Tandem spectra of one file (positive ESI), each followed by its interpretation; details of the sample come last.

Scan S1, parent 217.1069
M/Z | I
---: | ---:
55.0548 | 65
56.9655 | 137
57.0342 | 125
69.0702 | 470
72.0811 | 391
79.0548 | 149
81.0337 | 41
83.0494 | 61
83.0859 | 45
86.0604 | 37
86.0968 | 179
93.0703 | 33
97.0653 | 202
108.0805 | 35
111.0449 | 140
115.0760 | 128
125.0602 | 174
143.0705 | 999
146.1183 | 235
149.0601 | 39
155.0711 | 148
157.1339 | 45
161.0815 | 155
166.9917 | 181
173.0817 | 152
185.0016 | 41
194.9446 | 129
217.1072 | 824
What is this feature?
Fragments with one fitting formula: 155.0711 C8H11O3+, 143.0705 C7H11O3+, 125.0602 C7H9O2+, 115.0760 C6H11O2+, 111.0449 C6H7O2+, 97.0653 C6H9O+, 86.0968 C5H12N+, 83.0494 C5H7O+, 79.0548 C6H7+, 72.0811 C4H10N+, 69.0702 C5H9+, 57.0342 C3H5O+, 55.0548 C4H7+. Commonly read as 86.0968 (leucine or isoleucine immonium), though other structures fit. No confident formula. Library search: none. RT 1.6 min.

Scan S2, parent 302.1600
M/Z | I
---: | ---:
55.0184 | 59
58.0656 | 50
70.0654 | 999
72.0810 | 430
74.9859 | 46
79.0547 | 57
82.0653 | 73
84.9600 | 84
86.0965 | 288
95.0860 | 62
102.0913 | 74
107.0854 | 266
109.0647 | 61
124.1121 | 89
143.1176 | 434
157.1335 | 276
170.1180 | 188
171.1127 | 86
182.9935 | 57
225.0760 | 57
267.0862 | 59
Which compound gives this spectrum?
Tentative composition C14H24NO6+. Another ion of the same compound would help confirm this. (p = 0.70). RT 1.6 min.
Peaks:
55.0184 C3H3O+
58.0656 C3H8N+
70.0654 C4H8N+
72.0810 C4H10N+
79.0547 C6H7+
82.0653 C5H8N+
86.0965 C5H12N+
95.0860 C7H11+
102.0913 C5H12NO+
107.0854 C8H11+
109.0647 C7H9O+
124.1121 C8H14N+
170.1180 C9H16NO2+
225.0760 C11H13O5+ (C3H11NO lost)

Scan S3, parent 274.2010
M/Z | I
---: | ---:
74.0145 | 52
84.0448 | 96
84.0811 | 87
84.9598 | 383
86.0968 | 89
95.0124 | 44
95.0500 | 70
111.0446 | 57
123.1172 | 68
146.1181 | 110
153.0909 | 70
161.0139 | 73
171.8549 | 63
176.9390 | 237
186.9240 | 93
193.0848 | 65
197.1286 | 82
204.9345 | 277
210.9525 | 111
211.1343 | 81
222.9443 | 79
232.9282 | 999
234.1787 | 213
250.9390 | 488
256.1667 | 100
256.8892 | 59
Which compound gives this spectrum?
Likely inorganic or metal-containing ion. (p = 0.80). RT 1.6 min.

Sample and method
Source given for the study: environmental samples
Mass spectrometer: Q Exactive
Preparation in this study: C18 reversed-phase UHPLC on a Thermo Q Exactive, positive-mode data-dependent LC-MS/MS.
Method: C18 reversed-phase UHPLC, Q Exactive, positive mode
Title: EMP 500 Metabolomics
